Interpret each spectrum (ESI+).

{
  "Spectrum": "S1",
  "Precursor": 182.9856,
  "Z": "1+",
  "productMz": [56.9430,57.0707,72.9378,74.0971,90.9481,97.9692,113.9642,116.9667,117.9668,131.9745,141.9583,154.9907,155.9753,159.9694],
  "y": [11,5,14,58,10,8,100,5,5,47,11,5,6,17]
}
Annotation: Reads as inorganic or metal-containing ion. Estimated probability 0.80. Retention 5.3 min.

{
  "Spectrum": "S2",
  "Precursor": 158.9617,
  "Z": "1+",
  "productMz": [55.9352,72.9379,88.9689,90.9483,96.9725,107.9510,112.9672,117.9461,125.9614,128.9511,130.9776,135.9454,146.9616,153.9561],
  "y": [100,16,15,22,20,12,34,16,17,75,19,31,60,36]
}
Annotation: Reads as inorganic or metal-containing ion. Estimated probability 0.80. Retention 5.6 min.

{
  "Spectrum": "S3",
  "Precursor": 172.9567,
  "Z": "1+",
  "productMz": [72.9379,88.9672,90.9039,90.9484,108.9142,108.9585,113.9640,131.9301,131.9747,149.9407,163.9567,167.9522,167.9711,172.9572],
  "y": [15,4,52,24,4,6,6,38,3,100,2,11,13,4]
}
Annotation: Reads as inorganic or metal-containing ion. Estimated probability 0.80. Retention 6.1 min.

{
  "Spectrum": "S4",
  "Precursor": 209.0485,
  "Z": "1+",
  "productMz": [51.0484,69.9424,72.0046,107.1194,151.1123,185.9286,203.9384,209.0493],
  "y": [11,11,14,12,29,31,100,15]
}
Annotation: Reads as inorganic or metal-containing ion. A better scan would help confirm this. Estimated probability 0.78. Retention 5.4 min.

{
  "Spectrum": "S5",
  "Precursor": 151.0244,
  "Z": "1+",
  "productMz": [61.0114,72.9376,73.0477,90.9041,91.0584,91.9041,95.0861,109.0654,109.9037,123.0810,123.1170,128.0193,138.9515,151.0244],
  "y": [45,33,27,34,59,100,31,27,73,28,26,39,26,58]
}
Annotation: No annotation. Retention 6.3 min.

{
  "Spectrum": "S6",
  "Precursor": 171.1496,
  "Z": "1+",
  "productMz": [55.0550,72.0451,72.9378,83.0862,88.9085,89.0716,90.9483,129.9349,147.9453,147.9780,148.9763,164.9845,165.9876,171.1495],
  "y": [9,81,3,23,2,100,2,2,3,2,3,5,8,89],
  "annotation": ["C4H7+","C3H6NO+ loss of C6H13N","","C6H11+ loss of C3H8N2O","","C3H9N2O+ loss of C6H10","","","","","","","","precursor"]
}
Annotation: C9H19N2O+; most likely C9H18N2O as [M+H]+. No structure assigned. Estimated probability 0.89. Retention 5.4 min.
Candidates for C9H18N2O [M+H]+, with the chance of each: 3-Cyclohexyl-1,1-dimethylurea, CN(C)C(=O)NC1CCCCC1: 0.23 | not listed: 0.77

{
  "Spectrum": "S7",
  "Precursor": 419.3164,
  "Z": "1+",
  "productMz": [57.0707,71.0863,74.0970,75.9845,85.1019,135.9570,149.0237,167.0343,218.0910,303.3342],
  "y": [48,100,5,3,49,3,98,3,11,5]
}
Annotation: Formula candidates: C26H43O4+ (61% of fragment height). If right, neutral C26H42O4, [M+H]+. If C26H43O4+: main product ions: 149.0237 C8H5O3+, 85.1019 C6H13+, 71.0863 C5H11+, 57.0707 C4H9+. Retention 5.7 min.

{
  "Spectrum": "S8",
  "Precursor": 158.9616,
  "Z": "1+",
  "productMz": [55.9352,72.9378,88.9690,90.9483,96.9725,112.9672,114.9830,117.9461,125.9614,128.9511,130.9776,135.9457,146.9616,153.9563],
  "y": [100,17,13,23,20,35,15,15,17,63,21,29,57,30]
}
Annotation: Reads as inorganic or metal-containing ion. Estimated probability 0.80. Retention 6.2 min.

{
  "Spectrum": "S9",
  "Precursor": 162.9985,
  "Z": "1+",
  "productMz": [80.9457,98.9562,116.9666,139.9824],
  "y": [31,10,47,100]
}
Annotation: Reads as inorganic or metal-containing ion. Estimated probability 0.80. Retention 5.8 min.

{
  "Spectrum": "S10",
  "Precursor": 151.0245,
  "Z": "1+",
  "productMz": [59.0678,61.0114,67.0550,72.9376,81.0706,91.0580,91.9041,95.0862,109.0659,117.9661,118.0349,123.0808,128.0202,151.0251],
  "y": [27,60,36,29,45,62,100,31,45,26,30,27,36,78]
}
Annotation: No confident match or formula. Retention 5.3 min.

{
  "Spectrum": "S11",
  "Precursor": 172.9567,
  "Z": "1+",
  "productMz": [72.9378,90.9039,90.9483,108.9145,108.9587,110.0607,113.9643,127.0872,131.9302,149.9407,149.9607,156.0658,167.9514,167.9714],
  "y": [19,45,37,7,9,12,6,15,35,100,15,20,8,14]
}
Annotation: Reads as inorganic or metal-containing ion. Estimated probability 0.80. Retention 5.4 min.

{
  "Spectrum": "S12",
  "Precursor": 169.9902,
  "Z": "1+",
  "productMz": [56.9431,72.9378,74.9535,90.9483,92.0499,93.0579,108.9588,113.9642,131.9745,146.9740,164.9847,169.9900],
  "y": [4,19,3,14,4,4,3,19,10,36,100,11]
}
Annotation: Reads as inorganic or metal-containing ion. Estimated probability 0.80. Retention 6.3 min.

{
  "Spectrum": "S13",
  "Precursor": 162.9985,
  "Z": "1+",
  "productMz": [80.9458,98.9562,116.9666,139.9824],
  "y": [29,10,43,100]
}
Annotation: Reads as inorganic or metal-containing ion. Estimated probability 0.80. Retention 6.3 min.

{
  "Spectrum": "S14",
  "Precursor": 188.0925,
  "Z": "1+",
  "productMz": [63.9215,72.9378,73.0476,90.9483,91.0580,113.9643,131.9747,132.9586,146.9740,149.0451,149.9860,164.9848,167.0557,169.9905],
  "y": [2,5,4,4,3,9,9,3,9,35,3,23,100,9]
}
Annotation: Reads as siloxane background ion. Estimated probability 0.95. Retention 5.7 min.

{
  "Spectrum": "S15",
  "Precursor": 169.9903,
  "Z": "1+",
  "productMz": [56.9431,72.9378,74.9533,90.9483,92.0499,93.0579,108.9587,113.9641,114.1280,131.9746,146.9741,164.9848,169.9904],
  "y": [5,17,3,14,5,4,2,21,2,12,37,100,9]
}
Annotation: Reads as inorganic or metal-containing ion. Estimated probability 0.80. Retention 5.5 min.

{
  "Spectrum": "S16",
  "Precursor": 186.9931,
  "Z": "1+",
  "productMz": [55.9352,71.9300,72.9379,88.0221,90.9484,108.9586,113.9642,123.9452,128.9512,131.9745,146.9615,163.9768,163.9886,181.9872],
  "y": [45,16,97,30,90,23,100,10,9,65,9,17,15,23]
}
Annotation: Reads as inorganic or metal-containing ion. Estimated probability 0.80. Retention 5.9 min.

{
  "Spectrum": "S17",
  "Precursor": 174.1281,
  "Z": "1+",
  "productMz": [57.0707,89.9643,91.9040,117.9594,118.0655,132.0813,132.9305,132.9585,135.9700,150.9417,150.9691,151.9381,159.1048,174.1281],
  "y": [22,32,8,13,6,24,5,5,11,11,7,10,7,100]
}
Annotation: Composition C12H16N+; not identified further. Retention 6.3 min.

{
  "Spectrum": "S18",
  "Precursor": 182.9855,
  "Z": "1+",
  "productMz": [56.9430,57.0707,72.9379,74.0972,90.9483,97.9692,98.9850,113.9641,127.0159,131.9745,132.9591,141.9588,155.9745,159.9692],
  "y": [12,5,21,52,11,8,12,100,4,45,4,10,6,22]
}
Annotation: Reads as inorganic or metal-containing ion. Estimated probability 0.80. Retention 6.1 min.

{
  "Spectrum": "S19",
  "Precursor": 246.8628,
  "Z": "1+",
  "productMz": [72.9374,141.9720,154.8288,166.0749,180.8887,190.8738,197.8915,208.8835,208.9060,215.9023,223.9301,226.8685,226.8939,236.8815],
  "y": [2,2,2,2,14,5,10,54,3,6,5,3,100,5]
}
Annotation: Reads as inorganic or metal-containing ion. Estimated probability 0.80. Retention 6.2 min.

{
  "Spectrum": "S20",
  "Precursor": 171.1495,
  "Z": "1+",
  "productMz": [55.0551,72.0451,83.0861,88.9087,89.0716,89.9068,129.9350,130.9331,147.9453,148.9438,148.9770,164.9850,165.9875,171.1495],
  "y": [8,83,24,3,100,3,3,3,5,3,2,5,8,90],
  "annotation": ["C4H7+","C3H6NO+ loss of C6H13N","C6H11+ loss of C3H8N2O","","C3H9N2O+ loss of C6H10","","","","","","","","","precursor"]
}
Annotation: C9H19N2O+; most likely C9H18N2O as [M+H]+. No structure assigned. Estimated probability 0.88. Retention 6.2 min.
Candidates for C9H18N2O [M+H]+, with the chance of each: 3-Cyclohexyl-1,1-dimethylurea, CN(C)C(=O)NC1CCCCC1: 0.23 | not listed: 0.77

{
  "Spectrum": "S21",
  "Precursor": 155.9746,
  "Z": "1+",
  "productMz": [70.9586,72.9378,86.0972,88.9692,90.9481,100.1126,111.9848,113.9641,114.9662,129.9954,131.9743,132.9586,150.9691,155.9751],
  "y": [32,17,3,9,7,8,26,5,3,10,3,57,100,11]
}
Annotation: Reads as inorganic or metal-containing ion. Estimated probability 0.80. Retention 6.1 min.

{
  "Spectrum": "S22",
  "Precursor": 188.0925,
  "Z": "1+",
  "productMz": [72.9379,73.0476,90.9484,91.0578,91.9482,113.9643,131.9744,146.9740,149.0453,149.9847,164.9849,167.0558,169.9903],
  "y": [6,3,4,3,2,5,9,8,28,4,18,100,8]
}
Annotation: Reads as siloxane background ion. Estimated probability 0.95. Retention 6.4 min.

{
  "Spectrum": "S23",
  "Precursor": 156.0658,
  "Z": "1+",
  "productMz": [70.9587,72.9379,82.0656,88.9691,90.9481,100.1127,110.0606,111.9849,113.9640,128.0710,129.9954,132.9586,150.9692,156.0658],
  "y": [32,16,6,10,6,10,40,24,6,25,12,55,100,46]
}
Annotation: Composition C7H10NO3+; not identified further. This ion alone may not settle the call. Some main peaks are unassigned, so the spectrum may be mixed. Retention 5.3 min.

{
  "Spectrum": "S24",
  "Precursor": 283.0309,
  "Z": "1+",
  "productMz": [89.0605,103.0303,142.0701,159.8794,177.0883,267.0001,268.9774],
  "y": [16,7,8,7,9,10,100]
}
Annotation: Composition C12H12ClN2O2S+; not identified further. A better scan would help confirm this. Some main peaks are unassigned, so the spectrum may be mixed. Retention 6.7 min.

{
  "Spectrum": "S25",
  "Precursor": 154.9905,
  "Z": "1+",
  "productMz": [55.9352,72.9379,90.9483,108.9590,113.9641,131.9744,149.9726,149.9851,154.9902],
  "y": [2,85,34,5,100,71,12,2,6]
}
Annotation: Reads as inorganic or metal-containing ion. Estimated probability 0.80. Retention 6.7 min.

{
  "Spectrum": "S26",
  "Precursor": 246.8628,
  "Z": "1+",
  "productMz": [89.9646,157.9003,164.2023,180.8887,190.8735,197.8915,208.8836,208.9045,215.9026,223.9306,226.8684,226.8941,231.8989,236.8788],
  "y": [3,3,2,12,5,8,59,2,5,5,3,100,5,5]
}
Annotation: Reads as inorganic or metal-containing ion. Estimated probability 0.80. Retention 5.5 min.

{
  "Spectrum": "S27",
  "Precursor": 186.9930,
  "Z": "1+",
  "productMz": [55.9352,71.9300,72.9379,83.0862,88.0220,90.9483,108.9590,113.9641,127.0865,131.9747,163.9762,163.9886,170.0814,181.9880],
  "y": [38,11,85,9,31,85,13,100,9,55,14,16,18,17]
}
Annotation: Reads as inorganic or metal-containing ion. Estimated probability 0.80. Retention 6.5 min.

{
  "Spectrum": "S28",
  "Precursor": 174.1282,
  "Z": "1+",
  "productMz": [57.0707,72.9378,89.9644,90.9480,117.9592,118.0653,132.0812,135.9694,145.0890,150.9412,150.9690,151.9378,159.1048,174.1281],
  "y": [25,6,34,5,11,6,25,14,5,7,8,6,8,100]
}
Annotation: Composition C12H16N+; not identified further. Retention 5.4 min.

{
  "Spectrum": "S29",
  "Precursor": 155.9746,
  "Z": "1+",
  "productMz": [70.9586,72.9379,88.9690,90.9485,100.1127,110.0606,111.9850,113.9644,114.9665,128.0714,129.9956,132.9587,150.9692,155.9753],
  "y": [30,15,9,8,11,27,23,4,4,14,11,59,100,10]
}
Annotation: Reads as inorganic or metal-containing ion. Estimated probability 0.80. Retention 5.3 min.

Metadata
MS platform: Q Exactive HF
Run type: standard
Project: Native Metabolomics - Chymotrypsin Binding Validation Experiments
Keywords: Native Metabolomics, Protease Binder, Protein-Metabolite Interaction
